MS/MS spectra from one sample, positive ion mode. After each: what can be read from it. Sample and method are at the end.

{"spectrum": "S1", "precMz": 279.1568, "chargeState": "1+", "mz_values": [81.0702, 91.0544, 93.0700, 95.0492, 95.0856, 105.0700, 109.1014, 121.1015, 123.0416, 123.0805, 133.0648, 133.1013, 149.0239, 159.1171, 173.1322, 219.0580, 221.1162, 279.1569], "intensity_values": [9, 2, 3, 2, 6, 3, 5, 2, 5, 5, 5, 4, 13, 2, 2, 18, 3, 100], "ann": ["C6H9+ (loss of C8H15NaO4)", "C7H7+ (loss of C7H17NaO4)", "C7H9+ (loss of C7H15NaO4)", "C6H7O+ (loss of C8H17NaO3)", "C7H11+ (loss of C7H13NaO4)", "C8H9+ (loss of C6H15NaO4)", "C8H13+ (loss of C6H11NaO4)", "C9H13+ (loss of C5H11NaO4)", "C5H8NaO2+ (loss of C9H16O2)", "C8H11O+ (loss of C6H13NaO3)", "C9H9O+ (loss of C5H15NaO3)", "C10H13+ (loss of C4H11NaO4)", "", "C12H15+ (loss of C2H9NaO4)", "C13H17+ (loss of CH7NaO4)", "", "C11H18NaO3+ (loss of C3H6O)", "C14H24NaO4+ precursor"]}
Assignment: Ion formula C14H24NaO4+; adduct and structure open. Another ion of the same compound would help confirm this. Confidence 0.97. Retention 622 s.

{"spectrum": "S2", "precMz": 279.1219, "chargeState": "1+", "mz_values": [81.0338, 81.0701, 83.0494, 93.0701, 95.0494, 95.0856, 99.0441, 105.0699, 107.0858, 109.1014, 111.0443, 123.0806, 129.0546, 133.0650, 149.0235, 219.0578, 221.1155, 279.1215], "intensity_values": [32, 16, 25, 7, 4, 16, 8, 4, 15, 11, 15, 10, 31, 54, 23, 35, 4, 100], "ann": ["C5H5O+ (loss of C10H14O4)", "C6H9+ (loss of C9H10O5)", "C5H7O+ (loss of C10H12O4)", "C7H9+ (loss of C8H10O5)", "C6H7O+ (loss of C9H12O4)", "C7H11+ (loss of C8H8O5)", "C5H7O2+ (loss of C10H12O3)", "C8H9+ (loss of C7H10O5)", "C8H11+ (loss of C7H8O5)", "C8H13+ (loss of C7H6O5)", "C6H7O2+ (loss of C9H12O3)", "C8H11O+ (loss of C7H8O4)", "C6H9O3+ (loss of C9H10O2)", "C9H9O+ (loss of C6H10O4)", "C8H5O3+ (loss of C7H14O2)", "", "", "C15H19O5+ precursor"]}
Assignment: Best ion formula, uncertain: C15H19O5+. Confidence 0.78. Retention 653 s.

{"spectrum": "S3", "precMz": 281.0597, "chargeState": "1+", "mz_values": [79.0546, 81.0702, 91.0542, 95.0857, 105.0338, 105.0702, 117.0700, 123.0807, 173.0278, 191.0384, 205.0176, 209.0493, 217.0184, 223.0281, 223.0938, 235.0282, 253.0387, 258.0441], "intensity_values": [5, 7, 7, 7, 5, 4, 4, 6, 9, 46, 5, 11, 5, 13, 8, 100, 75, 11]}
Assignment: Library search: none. No formula scored well. Low-mass fragments fit 123.0807 C8H11O+, 95.0857 C7H11+, 91.0542 C7H7+, 81.0702 C6H9+, 79.0546 C6H7+. Retention 604 s.

{"spectrum": "S4", "precMz": 340.2605, "chargeState": "1+", "mz_values": [81.0701, 84.0810, 96.0808, 99.0445, 100.1123, 102.0915, 113.1075, 114.0917, 123.1175, 145.0514, 146.1176, 167.0345, 209.1652, 226.1921, 227.1759, 322.2495, 332.0202, 340.2596], "intensity_values": [13, 6, 49, 4, 21, 5, 20, 42, 7, 4, 4, 26, 62, 5, 23, 100, 4, 94], "ann": ["C6H9+", "C5H10N+", "C6H10N+", "", "C6H14N+", "C5H12NO+", "C6H13N2+", "C6H12NO+", "C9H15+", "", "C7H16NO2+ (loss of C11H18N2O)", "", "C12H21N2O+ (loss of C6H13NO2)", "C12H24N3O+ (loss of C6H10O2)", "C12H23N2O2+ (loss of C6H11NO)", "C18H32N3O2+ (loss of H2O)", "", "C18H34N3O3+ precursor"]}
Assignment: Likely O=C1CCCCCNC(=O)CCCCCNC(=O)CCCCCN1 (C18H33N3O3, [M+H]+). Confidence 0.73. Retention 504 s.
Possible structures for C18H33N3O3 [M+H]+ (probability): O=C1CCCCCNC(=O)CCCCCNC(=O)CCCCCN1 (73%); other (27%)

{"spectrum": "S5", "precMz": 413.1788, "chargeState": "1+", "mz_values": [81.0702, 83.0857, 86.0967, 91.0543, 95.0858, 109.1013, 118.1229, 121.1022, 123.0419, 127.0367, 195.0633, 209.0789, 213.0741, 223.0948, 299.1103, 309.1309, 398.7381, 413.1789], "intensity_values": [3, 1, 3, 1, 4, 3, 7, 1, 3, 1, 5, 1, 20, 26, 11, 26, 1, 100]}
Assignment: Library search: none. No formula scored well. Low-mass fragments fit 118.1229 C6H16NO+, 109.1013 C8H13+, 95.0858 C7H11+, 86.0967 C5H12N+, 81.0702 C6H9+. Retention 619 s.

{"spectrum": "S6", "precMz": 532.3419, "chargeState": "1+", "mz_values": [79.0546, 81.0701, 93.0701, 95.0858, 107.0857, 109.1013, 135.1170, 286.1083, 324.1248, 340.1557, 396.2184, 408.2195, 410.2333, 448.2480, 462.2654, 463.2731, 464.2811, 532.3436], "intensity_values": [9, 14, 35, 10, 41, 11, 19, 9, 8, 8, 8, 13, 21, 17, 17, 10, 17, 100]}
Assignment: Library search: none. Tentative formulas, best first: C34H46NO4+ (score 0.79, explains 100%). Assuming C34H46NO4+: main product ions: 464.2811 C29H38NO4+, 462.2654 C29H36NO4+, 448.2480 C28H34NO4+, 410.2333 C25H32NO4+, 408.2195 C25H30NO4+, 396.2184 C24H30NO4+, 340.1557 C20H22NO4+, 324.1248 C19H18NO4+, 286.1083 C16H16NO4+, 135.1170 C10H15+, 109.1013 C8H13+, 107.0857 C8H11+, 95.0858 C7H11+, 93.0701 C7H9+, 81.0701 C6H9+, 79.0546 C6H7+. Losses from the precursor: C5H8 to 464.2811. Retention 826 s.

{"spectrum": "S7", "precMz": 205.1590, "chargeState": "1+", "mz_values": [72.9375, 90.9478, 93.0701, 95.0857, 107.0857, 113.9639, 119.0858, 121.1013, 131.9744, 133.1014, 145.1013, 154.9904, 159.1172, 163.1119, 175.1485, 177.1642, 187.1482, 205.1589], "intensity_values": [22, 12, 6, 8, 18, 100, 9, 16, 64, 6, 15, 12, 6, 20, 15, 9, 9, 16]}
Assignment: Ion formula C14H21O+; adduct and structure open. Some main peaks are unassigned, so the spectrum may be mixed. Retention 784 s.

{"spectrum": "S8", "precMz": 189.1276, "chargeState": "1+", "mz_values": [83.0494, 91.0544, 105.0702, 117.0701, 119.0857, 129.0699, 133.1013, 143.0857, 145.1012, 147.0807, 147.1169, 159.0808, 161.0963, 161.1330, 165.0217, 171.1171, 174.1041, 189.1277], "intensity_values": [6, 16, 14, 6, 13, 14, 10, 9, 11, 5, 7, 4, 5, 6, 23, 21, 16, 100], "ann": ["C5H7O+ (loss of C8H10)", "C7H7+ (loss of C6H10O)", "C8H9+ (loss of C5H8O)", "C9H9+ (loss of C4H8O)", "C9H11+ (loss of C4H6O)", "C10H9+ (loss of C3H8O)", "C10H13+ (loss of C3H4O)", "C11H11+ (loss of C2H6O)", "C11H13+ (loss of C2H4O)", "C10H11O+ (loss of C3H6)", "C11H15+ (loss of C2H2O)", "C11H11O+ (loss of C2H6)", "C11H13O+ (loss of C2H4)", "C12H17+ (loss of CO)", "", "C13H15+ (loss of H2O)", "C12H14O+•", "C13H17O+ precursor"]}
Assignment: Ion formula C13H17O+; adduct and structure open. Confidence 1.00. Retention 639 s.

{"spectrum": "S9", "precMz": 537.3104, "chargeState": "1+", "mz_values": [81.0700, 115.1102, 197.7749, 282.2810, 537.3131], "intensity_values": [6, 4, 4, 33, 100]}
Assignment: Best ion formula, uncertain: C31H47NaO4P+. Another ion of the same compound would help confirm this. Retention 871 s.

{"spectrum": "S10", "precMz": 289.1434, "chargeState": "1+", "mz_values": [90.9770, 105.0702, 121.0285, 133.0648, 145.0652, 147.0806, 159.0808, 161.0601, 173.0601, 187.0757, 225.1284, 243.1383, 289.1436], "intensity_values": [2, 2, 3, 4, 3, 2, 2, 100, 16, 15, 2, 10, 35], "ann": ["", "", "", "", "", "", "", "C10H9O2+ (loss of C7H12O2)", "C11H9O2+ (loss of C6H12O2)", "C12H11O2+ (loss of C5H10O2)", "", "C16H19O2+ (loss of CH2O2)", "C17H21O4+ precursor"]}
Assignment: [M+H]+ of C17H20O4; best candidate, uncertain: CC1(C(=O)O)CCCC2(C)c3ccc(O)cc3C(=O)CC12. Confidence 0.65. Retention 605 s.
Possible structures for C17H20O4 [M+H]+ (probability): CC1(C(=O)O)CCCC2(C)c3ccc(O)cc3C(=O)CC12 (65%); CC1(C(=O)O)CCCC2(C)c3cc(O)ccc3C(=O)CC12 (in silico) (3%); other (32%)

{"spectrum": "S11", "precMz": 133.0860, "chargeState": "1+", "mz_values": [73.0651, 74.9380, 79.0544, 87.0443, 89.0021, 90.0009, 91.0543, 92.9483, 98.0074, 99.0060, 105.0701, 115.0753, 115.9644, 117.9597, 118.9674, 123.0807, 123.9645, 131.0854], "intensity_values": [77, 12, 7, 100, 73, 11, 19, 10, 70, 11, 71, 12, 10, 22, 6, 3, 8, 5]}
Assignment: Ion C6H13O3+, likely [M+H]+ of C6H12O3; structure open. Some main peaks are unassigned, so the spectrum may be mixed. Retention 557 s.

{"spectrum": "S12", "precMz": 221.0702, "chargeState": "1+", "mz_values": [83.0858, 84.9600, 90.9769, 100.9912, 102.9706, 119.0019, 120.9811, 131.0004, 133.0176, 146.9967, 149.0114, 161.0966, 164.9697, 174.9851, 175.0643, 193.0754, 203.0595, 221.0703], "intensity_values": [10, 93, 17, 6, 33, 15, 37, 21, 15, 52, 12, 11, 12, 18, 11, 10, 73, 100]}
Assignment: Likely calcium adduct ion: CaC7H17O5+. Confidence 0.74. Retention 471 s.

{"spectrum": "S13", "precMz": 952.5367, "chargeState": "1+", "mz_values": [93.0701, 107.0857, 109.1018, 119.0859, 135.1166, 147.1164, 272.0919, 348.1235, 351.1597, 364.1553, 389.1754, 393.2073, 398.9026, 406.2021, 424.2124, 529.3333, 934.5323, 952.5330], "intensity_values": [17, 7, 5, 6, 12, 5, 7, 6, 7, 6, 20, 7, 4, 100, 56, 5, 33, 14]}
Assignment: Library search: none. No formula scored well. Low-mass fragments fit 135.1166 C10H15+, 119.0859 C9H11+, 107.0857 C8H11+, 93.0701 C7H9+. Retention 853 s.

{"spectrum": "S14", "precMz": 392.1867, "chargeState": "1+", "mz_values": [81.0702, 93.0706, 95.0860, 97.0650, 109.0647, 113.0597, 123.0807, 145.0498, 149.0235, 150.0268, 167.0337, 270.0766, 291.0674, 308.0899, 312.1228, 323.1163, 324.1235, 392.1868], "intensity_values": [5, 3, 4, 3, 3, 3, 4, 3, 41, 9, 3, 46, 5, 5, 4, 5, 6, 100], "ann": ["C6H9+", "C7H9+", "C7H11+", "C6H9O+", "C7H9O+", "C6H9O2+", "C8H11O+", "C6H9O4+", "C8H5O3+", "", "C8H7O4+", "C15H12NO4+ (loss of C9H14)", "", "", "C18H18NO4+ (loss of C6H8)", "C19H17NO4+•", "C19H18NO4+ (loss of C5H8)", "C24H26NO4+ precursor"]}
Assignment: Ion C24H26NO4+, likely [M+H]+ of C24H25NO4; structure open. This scan alone may not settle the call. Confidence 0.87. Retention 721 s.
Possible structures for C24H25NO4 [M+H]+ (probability): CC(C)=CCCC1(C)C=Cc2c(cc3c(c2O)c(=O)c2cccc(O)c2n3C)O1 (9%); C=C(C)C1CCC2(C)CC1c1c(cc3c(c1O)c(=O)c1cccc(O)c1n3C)O2 (7%); other (84%)

{"spectrum": "S15", "precMz": 923.5296, "chargeState": "1+", "mz_values": [117.0913, 159.1185, 189.1378, 551.2075, 563.7481, 645.2327, 787.1077, 902.0531, 923.5268], "intensity_values": [6, 6, 5, 53, 7, 100, 7, 6, 20], "ann": ["C6H13O2+", "", "", "", "", "", "", "", "C55H72N4NaO7+ precursor"]}
Assignment: Best ion formula, uncertain: C55H72N4NaO7+. Confidence 0.55. Retention 854 s.

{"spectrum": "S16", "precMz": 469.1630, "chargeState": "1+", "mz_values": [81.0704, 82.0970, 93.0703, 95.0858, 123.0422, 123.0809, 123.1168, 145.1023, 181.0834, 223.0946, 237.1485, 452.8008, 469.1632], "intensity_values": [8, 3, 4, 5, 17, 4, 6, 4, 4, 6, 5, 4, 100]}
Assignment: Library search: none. Tentative formulas, best first: C27H26NaO6+ (score 0.31, explains 87%). Low-mass fragments fit 145.1023 C11H13+, 123.1168 C9H15+, 123.0809 C8H11O+, 95.0858 C7H11+, 93.0703 C7H9+, 81.0704 C6H9+. Retention 654 s.

{"spectrum": "S17", "precMz": 255.0977, "chargeState": "1+", "mz_values": [73.0288, 85.0286, 106.0288, 123.0554, 191.9413, 212.9465, 213.9236, 232.9644, 237.0285, 245.9237, 249.9398, 252.9250], "intensity_values": [3, 2, 3, 100, 2, 3, 7, 8, 4, 9, 2, 2], "ann": ["", "", "", "C6H7N2O+ (loss of C5H8O4)", "", "", "", "", "", "", "", ""]}
Assignment: Best ion formula, uncertain: C11H15N2O5+. Another ion of the same compound would help confirm this. Confidence 0.58. Retention 64 s.

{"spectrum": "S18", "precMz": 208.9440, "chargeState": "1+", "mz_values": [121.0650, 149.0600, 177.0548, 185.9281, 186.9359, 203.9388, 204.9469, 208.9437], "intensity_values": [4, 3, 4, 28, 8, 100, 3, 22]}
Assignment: Likely inorganic or metal-containing ion. Confidence 0.80. Retention 130 s.

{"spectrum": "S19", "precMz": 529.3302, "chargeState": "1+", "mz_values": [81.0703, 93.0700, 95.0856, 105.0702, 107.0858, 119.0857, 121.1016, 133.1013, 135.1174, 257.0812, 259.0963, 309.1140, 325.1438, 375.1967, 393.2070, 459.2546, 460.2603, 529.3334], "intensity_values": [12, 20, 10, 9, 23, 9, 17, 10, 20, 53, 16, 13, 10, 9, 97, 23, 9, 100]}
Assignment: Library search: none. Tentative formulas, best first: C35H45O4+ (score 0.24, explains 96%). Low-mass fragments fit 135.1174 C10H15+, 133.1013 C10H13+, 121.1016 C9H13+, 119.0857 C9H11+, 107.0858 C8H11+, 105.0702 C8H9+, 95.0856 C7H11+, 93.0700 C7H9+, 81.0703 C6H9+. Retention 739 s.

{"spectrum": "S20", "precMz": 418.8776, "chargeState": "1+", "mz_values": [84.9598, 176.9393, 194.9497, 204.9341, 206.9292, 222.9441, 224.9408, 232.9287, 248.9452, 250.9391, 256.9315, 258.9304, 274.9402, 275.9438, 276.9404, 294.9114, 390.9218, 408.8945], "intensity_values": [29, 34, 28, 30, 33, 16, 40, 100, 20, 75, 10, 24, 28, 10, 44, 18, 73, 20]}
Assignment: Likely inorganic or metal-containing ion. Confidence 0.65. Retention 55 s.

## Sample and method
Species named by the depositors: Solanum lycopersicum
Mass spectrometer: Q Exactive
Method: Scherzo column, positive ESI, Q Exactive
Material: soil
Extract: methanol-water (1:1)
Title: Tomato Endophyte Positive Mode
